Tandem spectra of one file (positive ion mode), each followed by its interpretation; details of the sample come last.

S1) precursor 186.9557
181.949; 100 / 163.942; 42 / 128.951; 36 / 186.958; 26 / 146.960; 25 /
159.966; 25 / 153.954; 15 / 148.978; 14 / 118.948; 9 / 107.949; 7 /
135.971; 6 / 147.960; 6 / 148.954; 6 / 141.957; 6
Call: Reads as inorganic or metal-containing ion. Estimated probability 0.80. RT 13.8 min.

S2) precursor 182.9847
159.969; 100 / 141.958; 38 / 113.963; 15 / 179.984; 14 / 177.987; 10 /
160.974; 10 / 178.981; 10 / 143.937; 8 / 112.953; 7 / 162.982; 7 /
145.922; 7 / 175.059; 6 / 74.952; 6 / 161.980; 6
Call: Reads as inorganic or metal-containing ion. A better scan would help confirm this. Estimated probability 0.78. RT 13.9 min.

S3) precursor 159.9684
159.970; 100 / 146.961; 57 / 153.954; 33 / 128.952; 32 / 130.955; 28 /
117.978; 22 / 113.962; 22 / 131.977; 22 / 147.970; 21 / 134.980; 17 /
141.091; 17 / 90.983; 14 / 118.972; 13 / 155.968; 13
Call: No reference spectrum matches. Formula: undetermined. Neutral losses: CH2O2 to 113.962. RT 13.8 min.

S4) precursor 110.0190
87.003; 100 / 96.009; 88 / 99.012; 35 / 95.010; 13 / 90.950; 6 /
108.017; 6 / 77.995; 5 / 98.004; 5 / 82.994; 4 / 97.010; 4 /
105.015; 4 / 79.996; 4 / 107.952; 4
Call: Reads as magnesium adduct ion (MgC2H7O2Na+). Estimated probability 0.81. RT 13.7 min.

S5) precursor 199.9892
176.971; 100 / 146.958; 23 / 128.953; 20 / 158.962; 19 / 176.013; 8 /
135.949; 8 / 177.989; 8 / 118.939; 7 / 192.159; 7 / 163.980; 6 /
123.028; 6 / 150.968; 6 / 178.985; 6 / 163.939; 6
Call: Reads as inorganic or metal-containing ion. A better scan would help confirm this. Estimated probability 0.78. RT 13.9 min.

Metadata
MS platform: maXis 4G
Study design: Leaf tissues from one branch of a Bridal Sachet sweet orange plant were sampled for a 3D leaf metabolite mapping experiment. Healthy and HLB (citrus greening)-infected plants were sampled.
Run type: blank
Study: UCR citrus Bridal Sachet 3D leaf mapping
Keywords: citrus, orange, HLB, greening, leaf
